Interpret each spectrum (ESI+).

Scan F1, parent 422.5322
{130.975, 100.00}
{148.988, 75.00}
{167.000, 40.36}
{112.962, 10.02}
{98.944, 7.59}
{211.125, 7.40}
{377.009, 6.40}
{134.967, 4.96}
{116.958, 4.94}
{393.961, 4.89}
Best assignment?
Reads as inorganic or metal-containing ion. Estimated probability 0.80. Observed at 9.8 min.

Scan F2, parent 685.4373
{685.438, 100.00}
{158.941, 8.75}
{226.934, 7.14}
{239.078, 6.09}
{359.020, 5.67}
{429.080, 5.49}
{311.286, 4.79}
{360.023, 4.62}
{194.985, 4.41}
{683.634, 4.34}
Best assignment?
Composition C42H63NaO4P+; not identified further. Another ion of the same compound would help confirm this. Observed at 8.9 min.

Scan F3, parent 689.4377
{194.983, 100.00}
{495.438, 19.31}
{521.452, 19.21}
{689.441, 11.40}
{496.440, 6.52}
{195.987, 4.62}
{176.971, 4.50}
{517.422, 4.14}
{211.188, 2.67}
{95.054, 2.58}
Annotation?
Composition C34H67NaO10P+; not identified further. Another ion of the same compound would help confirm this. Observed at 6.2 min.

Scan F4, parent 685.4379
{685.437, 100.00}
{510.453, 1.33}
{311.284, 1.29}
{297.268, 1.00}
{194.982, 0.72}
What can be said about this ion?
Composition C42H63NaO4P+; not identified further. Another ion of the same compound would help confirm this. Estimated probability 0.95. Observed at 8.3 min.
Peak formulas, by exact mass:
  685.437 C42H63NaO4P+ precursor
  194.982 C6H5NaO4P+

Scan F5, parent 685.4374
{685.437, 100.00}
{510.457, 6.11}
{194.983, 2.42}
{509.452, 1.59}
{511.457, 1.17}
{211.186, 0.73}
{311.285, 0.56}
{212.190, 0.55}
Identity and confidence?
Ion formula probably C37H67O7P2+. A better scan would help confirm this. Estimated probability 0.88. Observed at 7.3 min.

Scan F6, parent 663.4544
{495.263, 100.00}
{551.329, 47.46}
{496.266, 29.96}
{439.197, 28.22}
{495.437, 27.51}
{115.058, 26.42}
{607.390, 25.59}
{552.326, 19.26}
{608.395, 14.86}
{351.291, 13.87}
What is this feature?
Composition C42H64O4P+; not identified further. A better scan would help confirm this. Observed at 7.0 min.

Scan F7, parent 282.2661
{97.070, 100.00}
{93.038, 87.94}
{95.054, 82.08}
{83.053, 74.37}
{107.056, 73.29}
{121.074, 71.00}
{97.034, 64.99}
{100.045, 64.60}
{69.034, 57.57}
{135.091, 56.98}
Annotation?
Unassigned. Observed at 6.0 min.

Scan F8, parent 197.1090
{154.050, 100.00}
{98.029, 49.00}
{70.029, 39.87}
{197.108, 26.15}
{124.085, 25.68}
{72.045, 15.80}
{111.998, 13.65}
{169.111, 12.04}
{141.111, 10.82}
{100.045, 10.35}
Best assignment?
Not annotated. Observed at 6.7 min.

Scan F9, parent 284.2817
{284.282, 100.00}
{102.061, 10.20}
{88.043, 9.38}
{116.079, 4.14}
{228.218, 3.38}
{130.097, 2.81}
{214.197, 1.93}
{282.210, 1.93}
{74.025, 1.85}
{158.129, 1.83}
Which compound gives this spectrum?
Mass differences fit C4H8 to 228.218. Observed at 6.4 min.

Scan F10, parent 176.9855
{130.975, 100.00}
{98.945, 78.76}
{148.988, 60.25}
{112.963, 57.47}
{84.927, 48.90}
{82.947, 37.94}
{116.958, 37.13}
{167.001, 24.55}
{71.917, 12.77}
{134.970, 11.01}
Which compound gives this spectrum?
Reads as inorganic or metal-containing ion. Estimated probability 0.80. Observed at 9.5 min.

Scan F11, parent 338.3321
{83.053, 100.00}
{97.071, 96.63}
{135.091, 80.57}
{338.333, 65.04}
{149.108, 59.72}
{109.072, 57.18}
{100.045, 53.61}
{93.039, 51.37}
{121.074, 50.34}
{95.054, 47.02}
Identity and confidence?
By mass alone: 135.091 C8H11N2+. Observed at 6.8 min.

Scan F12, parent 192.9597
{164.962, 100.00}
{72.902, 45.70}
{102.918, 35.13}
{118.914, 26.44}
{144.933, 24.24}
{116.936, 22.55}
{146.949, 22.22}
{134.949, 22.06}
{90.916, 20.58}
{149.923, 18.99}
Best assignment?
Reads as inorganic or metal-containing ion. Estimated probability 0.80. Observed at 9.5 min.

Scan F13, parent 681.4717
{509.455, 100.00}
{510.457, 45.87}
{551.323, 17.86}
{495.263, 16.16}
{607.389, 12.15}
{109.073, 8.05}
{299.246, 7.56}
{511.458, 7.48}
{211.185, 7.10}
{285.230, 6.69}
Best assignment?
Ion formula probably C35H70O10P+. Observed at 7.4 min.
Peak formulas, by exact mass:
  509.455 C32H61O4+

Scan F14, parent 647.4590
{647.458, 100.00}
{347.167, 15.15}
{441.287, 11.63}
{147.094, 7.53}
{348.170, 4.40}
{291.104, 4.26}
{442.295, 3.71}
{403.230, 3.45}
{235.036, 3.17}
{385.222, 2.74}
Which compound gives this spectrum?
Ion formula probably C42H64O3P+. A better scan would help confirm this. Observed at 7.8 min.

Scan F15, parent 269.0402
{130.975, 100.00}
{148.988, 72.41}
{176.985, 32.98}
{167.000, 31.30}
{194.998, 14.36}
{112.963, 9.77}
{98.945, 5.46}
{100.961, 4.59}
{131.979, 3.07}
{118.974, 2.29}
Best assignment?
Reads as inorganic or metal-containing ion. Estimated probability 0.80. Observed at 9.5 min.

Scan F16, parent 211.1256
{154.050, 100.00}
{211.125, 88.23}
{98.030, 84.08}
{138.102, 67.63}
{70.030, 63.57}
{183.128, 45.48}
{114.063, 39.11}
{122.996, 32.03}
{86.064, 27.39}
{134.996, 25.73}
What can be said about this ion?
Unknown. Observed at 9.7 min.

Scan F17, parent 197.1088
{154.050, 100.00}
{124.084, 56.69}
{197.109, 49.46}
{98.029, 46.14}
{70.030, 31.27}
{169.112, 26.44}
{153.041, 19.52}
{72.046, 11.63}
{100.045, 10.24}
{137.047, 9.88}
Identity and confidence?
Reads as inorganic or metal-containing ion. A better scan would help confirm this. Estimated probability 0.77. Observed at 9.7 min.

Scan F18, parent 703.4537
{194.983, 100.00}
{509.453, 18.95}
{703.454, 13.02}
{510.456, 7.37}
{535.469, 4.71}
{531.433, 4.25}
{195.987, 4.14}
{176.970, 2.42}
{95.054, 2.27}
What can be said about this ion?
Ion formula probably C35H69NaO10P+. Another ion of the same compound would help confirm this. Observed at 6.9 min.

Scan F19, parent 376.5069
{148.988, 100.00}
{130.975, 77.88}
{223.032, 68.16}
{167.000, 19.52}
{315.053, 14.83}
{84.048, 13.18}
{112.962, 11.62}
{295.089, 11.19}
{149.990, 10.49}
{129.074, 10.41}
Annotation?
Reads as inorganic or metal-containing ion. A better scan would help confirm this. Estimated probability 0.78. Observed at 9.6 min.

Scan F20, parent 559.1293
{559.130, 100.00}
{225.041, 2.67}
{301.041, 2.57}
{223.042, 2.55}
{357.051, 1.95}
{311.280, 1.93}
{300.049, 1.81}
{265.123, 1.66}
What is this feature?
Ion formula probably C26H25ClN6NaO3S+. A better scan would help confirm this. Estimated probability 0.69. Observed at 6.2 min.
Possible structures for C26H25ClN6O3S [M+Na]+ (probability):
  0.08 N#CCCN(C1CCCC1)S(=O)(=O)c1ccc(Nc2ncc3c(n2)-c2ccc(Cl)cc2NC(=O)C3)cc1
  0.03 [C-]#[N+]CCN(C1CCCC1)S(=O)(=O)c1ccc(Nc2ncc3c(n2)-c2ccc(Cl)cc2NC(=O)C3)cc1
  0.89 something else

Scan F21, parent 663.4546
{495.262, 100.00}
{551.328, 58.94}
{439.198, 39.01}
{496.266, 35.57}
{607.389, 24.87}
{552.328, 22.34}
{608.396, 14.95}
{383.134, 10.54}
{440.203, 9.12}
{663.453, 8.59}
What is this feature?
Composition C42H64O4P+; not identified further. A better scan would help confirm this. Observed at 8.4 min.

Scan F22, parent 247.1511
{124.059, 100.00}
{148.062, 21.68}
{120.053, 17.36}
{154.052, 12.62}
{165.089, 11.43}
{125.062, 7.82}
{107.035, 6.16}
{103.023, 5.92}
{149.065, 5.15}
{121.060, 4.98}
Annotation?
Unassigned. Observed at 6.2 min.

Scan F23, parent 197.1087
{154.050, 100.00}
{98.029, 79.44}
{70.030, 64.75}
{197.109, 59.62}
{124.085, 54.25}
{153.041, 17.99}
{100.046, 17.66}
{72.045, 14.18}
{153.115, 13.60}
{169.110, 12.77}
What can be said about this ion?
No annotation. Observed at 5.5 min.

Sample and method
Sample origin: Staphylococcus sp.
Mass spectrometer: impact HD
Study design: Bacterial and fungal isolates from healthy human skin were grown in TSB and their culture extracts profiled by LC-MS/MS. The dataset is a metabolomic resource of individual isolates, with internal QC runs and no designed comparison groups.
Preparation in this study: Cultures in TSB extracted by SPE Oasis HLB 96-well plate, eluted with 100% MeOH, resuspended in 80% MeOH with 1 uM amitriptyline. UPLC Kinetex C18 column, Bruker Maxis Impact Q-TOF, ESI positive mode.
Medium: TSB
Setting: human skin isolate
Extract: SPE HLB, 100% MeOH elution
Material: culture extract of skin isolate
Data set: Human Skin Microbiome Isolates
Keywords: Microorganisms, Human skin, Skin isolates, Skin microbiome
